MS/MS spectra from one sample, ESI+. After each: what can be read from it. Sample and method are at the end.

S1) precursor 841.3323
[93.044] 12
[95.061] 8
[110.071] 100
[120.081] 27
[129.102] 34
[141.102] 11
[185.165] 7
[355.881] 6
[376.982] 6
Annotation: Unassigned. The spectrum may be mixed. Retention time: 943 s. Collision energy 50.

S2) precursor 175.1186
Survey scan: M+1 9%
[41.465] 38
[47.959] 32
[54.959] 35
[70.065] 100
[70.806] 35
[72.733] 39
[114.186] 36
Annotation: Likely formula C6H14N4O2 ([M+H]+, ion C6H15N4O2+). Much of the strong signal is not assigned to this ion. Retention time: 944 s. Collision energy 50.

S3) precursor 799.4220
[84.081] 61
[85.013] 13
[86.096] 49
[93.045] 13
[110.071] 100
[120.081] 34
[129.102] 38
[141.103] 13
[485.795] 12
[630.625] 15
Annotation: Unassigned. Retention time: 944 s. Collision energy 50.

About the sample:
Acquired on: Thermo Orbitrap Exploris 240
Run type: pooled QC
Sample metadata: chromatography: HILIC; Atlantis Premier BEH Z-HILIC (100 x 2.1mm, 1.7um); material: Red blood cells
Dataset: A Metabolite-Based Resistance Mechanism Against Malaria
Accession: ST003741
